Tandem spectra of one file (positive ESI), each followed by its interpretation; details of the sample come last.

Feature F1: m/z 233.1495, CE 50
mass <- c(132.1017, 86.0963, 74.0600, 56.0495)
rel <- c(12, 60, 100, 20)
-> Likely formula C10H20N2O4 ([M+H]+, ion C10H21N2O4+). Likely class: Carboxylic acids and derivatives. (p = 0.98). RT 8.7 min.
Structure candidates for C10H20N2O4 [M+H]+, most likely first: Threonylleucine, CC(C)CC(NC(=O)C(N)C(C)O)C(=O)O 30% | Thr-Ile, CCC(C)C(NC(=O)C(N)C(C)O)C(=O)O 10% | none of these 60%
Peaks: 132.1017: C6H14NO2+ | 86.0963: C5H12N+ | 74.0600: C3H8NO+ | 56.0495: C3H6N+

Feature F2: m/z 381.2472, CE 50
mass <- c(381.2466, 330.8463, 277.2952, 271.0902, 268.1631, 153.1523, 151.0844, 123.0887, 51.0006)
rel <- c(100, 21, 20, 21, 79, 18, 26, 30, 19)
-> Likely formula C17H34N4O4 ([M+Na]+, ion C17H34N4NaO4+). A better scan would help confirm this. (p = 0.90). RT 8.7 min.
Peaks: 381.2466: precursor | 268.1631: C11H23N3NaO3+ | 151.0844: C6H12N2NaO+ | 123.0887: C5H12N2Na+

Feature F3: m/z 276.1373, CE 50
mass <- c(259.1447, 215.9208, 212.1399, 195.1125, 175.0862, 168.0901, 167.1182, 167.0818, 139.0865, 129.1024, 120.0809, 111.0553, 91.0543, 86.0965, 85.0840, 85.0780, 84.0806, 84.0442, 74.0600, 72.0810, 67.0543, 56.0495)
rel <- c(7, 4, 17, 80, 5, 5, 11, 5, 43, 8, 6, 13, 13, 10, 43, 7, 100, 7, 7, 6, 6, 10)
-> Low-mass fragments fit 167.1182 C9H15N2O+, 139.0865 C7H11N2O+, 129.1024 C6H13N2O+, 120.0809 C8H10N+, 111.0553 C5H7N2O+, 91.0543 C7H7+, 86.0965 C5H12N+, 84.0806 C5H10N+, 84.0442 C4H6NO+, 74.0600 C3H8NO+, 72.0810 C4H10N+, 67.0543 C5H7+, 56.0495 C3H6N+. No formula scored well. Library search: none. The spectrum may be mixed. RT 8.7 min.

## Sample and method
Acquired on: Thermo Orbitrap Exploris 240
Run type: pooled QC
Sample metadata: material: Bacterial cells
Dataset: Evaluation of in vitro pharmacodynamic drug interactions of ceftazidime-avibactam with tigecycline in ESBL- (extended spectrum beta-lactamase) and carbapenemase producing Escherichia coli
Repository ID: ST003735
